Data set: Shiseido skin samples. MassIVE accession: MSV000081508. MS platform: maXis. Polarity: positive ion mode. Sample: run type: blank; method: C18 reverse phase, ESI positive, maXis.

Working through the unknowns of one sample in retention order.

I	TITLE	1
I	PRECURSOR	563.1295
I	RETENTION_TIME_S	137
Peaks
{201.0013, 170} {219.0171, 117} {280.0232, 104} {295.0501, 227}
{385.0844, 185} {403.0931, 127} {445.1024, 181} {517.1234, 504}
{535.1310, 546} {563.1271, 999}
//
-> Candidate ion formulas, none certain: C28H23N2O11+ 0.12. Mass differences fit CO to 535.1310, CH2O2 to 517.1234.

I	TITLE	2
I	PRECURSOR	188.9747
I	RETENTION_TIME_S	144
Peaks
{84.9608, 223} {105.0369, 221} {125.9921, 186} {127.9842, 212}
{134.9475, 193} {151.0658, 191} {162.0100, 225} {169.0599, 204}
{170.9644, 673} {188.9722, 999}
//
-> Reads as inorganic or metal-containing ion. A better scan would help confirm this. (p = 0.78)

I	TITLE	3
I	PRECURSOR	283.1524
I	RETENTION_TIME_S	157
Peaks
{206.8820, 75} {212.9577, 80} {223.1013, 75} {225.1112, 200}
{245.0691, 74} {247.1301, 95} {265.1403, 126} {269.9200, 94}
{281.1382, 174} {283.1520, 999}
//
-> Mass differences fit H2O to 265.1403, 2 H2O to 247.1301.

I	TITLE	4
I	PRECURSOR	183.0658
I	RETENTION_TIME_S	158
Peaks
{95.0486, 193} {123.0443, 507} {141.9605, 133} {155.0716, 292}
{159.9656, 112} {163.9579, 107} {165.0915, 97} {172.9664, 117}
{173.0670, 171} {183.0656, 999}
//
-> Tentatively Syringaldehyde, COc1cc(C=O)cc(OC)c1O or a related isomer (C9H10O4, [M+H]+). (p = 0.55).
Ranked candidates for C9H10O4 [M+H]+: Syringaldehyde, COc1cc(C=O)cc(OC)c1O: 0.25; something else: 0.75
Fragment ions: 183.0656: precursor; 155.0716: C8H11O3+ loss of CO; 123.0443: C7H7O2+ loss of C2H4O2; 95.0486: C6H7O+ loss of C3H4O3

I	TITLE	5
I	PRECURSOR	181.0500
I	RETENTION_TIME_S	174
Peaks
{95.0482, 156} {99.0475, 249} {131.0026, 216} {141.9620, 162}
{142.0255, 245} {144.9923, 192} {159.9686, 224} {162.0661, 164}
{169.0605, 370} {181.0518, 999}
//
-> Best ion formula, uncertain: C9H9O4+. The call may need more than this one scan. Some main peaks are unassigned, so the spectrum may be mixed.

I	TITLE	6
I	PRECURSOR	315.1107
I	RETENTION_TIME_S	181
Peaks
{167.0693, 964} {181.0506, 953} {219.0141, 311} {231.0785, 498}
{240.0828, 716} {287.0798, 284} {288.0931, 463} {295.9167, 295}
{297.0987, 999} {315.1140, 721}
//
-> Candidate ion formulas, none certain: C15H15N4O4+ 0.29. Mass differences fit H2O to 297.0987, C2H4 to 287.0798.

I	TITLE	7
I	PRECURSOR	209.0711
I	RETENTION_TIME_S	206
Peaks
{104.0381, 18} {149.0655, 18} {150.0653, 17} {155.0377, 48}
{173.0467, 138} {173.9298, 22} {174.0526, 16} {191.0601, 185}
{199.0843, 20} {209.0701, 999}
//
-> Mass differences fit H2O to 191.0601, 3 H2O to 155.0377.

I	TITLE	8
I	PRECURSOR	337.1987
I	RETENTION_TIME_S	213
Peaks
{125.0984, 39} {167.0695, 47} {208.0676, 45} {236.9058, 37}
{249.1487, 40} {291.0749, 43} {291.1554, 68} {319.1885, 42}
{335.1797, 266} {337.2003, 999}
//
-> Mass differences fit H2O to 319.1885, C2H6O to 291.1554.

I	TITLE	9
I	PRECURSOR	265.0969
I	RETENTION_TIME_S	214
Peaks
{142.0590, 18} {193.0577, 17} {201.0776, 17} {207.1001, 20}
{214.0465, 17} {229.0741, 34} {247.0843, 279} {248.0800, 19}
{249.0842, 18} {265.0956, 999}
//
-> Best ion formula, uncertain: C16H13N2O2+. (p = 0.69).
Fragment ions: 265.0956: precursor; 247.0843: C16H11N2O+ loss of H2O; 229.0741: C16H9N2+ loss of 2 H2O

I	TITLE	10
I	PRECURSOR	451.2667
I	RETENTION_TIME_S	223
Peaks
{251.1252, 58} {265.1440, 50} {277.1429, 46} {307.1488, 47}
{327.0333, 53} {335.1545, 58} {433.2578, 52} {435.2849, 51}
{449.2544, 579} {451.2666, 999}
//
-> Candidate ion formulas, none certain: C23H40NaO7+ 0.17.

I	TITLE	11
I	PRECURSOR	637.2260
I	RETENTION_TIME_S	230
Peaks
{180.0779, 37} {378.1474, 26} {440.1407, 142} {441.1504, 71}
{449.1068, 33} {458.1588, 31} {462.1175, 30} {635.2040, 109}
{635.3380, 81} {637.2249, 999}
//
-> Best ion formula, uncertain: C32H38NaO12+. (p = 0.70).
Ranked candidates for C32H38O12 [M+Na]+: buddlenol C, COc1cc(C(O)C(CO)Oc2c(OC)cc(C3OCC4C(c5cc(OC)c(O)c(OC)c5)OCC34)cc2OC)ccc1O: 0.14; COc1ccc(C(O)C(CO)Oc2c(OC)cc(C3OCC4C(c5cc(OC)c(O)c(OC)c5)OCC34)cc2OC)cc1O: 0.06; COc1cc(C(O)C(CO)Oc2c(OC)cc(C3OC(c4cc(OC)c(O)c(OC)c4)C4COCC34)cc2OC)ccc1O: 0.06; COc1cc(C(O)C(OC)Oc2c(OC)cc(C3OCC4C(c5cc(OC)c(O)c(OC)c5)OCC34)cc2OC)ccc1O: 0.04; COc1cc(C2OCC3C(c4cc(OC)c(OC(CO)C(O)c5cccc(O)c5OC)c(OC)c4)OCC23)cc(OC)c1O: 0.04; something else: 0.66

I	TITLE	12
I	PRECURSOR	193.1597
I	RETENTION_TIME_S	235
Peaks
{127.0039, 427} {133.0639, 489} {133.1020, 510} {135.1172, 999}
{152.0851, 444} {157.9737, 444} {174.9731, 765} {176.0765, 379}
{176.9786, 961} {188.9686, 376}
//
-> Best ion formula, uncertain: C13H21O+. Some main peaks are unassigned, so the spectrum may be mixed.

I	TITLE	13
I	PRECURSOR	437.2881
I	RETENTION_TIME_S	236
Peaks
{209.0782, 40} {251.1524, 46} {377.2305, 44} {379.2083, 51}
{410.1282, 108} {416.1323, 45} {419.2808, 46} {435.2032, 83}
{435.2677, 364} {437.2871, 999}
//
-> Candidate ion formulas, none certain: C20H41N2O8+ 0.13. Mass differences fit H2O to 419.2808.

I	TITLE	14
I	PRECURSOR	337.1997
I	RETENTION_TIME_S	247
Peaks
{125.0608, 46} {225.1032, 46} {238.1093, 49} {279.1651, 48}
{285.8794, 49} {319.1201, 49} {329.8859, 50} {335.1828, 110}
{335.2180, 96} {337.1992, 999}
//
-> Best ion formula, uncertain: C17H30NaO5+. The call may need more than this one scan.

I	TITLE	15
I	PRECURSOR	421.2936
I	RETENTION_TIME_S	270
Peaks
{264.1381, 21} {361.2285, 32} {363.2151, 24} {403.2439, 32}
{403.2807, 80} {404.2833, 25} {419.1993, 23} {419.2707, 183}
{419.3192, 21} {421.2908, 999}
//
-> Candidate ion formulas, none certain: C20H41N2O7+ 0.24. Mass differences fit H2O to 403.2807.
